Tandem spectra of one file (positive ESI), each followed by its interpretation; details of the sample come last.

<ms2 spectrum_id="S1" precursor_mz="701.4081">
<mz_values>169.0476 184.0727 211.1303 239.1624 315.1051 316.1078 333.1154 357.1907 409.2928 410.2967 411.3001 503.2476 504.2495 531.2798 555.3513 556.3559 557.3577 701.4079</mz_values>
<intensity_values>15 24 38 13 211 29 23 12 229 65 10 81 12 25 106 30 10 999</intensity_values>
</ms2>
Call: [M+Na]+ of C34H62O13; a weak lead is CCCCCCCCCC(CC(=O)O)OC(=O)CC(CCCCCCC)OC1OC(C)C(O)C(O)C1OC1OC(C)C(O)C(O)C1O or something close to it. Class: Fatty Acyls. Confidence 0.52. Elutes at 7.5 min.
Assigned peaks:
- 701.4079: C34H62NaO13+ precursor
- 211.1303: C10H20NaO3+
- 169.0476: C6H10NaO4+
Chance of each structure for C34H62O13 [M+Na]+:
- CCCCCCCCCC(CC(=O)O)OC(=O)CC(CCCCCCC)OC1OC(C)C(O)C(O)C1OC1OC(C)C(O)C(O)C1O: 0.38
- not listed: 0.62

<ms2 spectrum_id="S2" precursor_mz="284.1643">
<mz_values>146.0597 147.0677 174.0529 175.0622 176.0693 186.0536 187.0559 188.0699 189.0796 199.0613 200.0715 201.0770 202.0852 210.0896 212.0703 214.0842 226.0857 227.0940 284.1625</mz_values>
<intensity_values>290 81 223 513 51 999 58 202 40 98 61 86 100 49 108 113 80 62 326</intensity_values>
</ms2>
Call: Tentative formulas, best first: C18H22NO2+ (score 0.89, explains 87%). If right, neutral C18H21NO2, [M+H]+. If C18H22NO2+: fragments: 226.0857 C14H12NO2+, 214.0842 C13H12NO2+, 212.0703 C13H10NO2+, 210.0896 C14H12NO+, 202.0852 C12H12NO2+, 200.0715 C12H10NO2+, 188.0699 C11H10NO2+, 186.0536 C11H8NO2+, 176.0693 C10H10NO2+, 146.0597 C9H8NO+. Elutes at 7.6 min.

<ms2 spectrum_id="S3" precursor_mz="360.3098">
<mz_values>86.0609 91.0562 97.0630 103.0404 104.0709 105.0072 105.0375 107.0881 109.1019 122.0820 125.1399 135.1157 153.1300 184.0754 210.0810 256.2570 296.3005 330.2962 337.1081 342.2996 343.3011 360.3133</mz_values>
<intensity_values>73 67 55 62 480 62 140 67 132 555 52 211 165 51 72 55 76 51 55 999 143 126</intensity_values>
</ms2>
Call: Likely formula C20H41NO4 ([M+H]+, ion C20H42NO4+). Confidence 0.78. Elutes at 7.5 min.
Assigned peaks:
- 360.3133: C20H42NO4+ precursor
- 342.2996: C20H40NO3+ loss of H2O
- 135.1157: C10H15+
- 122.0820: C4H12NO3+
- 109.1019: C8H13+
- 104.0709: C4H10NO2+
- 86.0609: C4H8NO+
Chance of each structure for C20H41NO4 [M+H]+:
- CCCCCCCCCCCCCCCC(=O)NC(CO)(CO)CO: 0.10
- not listed: 0.90

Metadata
Source: Pseudomonas aeruginosa
Acquired on: impact
Sample: strain: PAO1; time: 72 h; medium: Romling artificial sputum medium; porcine gastric mucin % w/v: 0.5; setting: static 24-well plate, 37 C
Title: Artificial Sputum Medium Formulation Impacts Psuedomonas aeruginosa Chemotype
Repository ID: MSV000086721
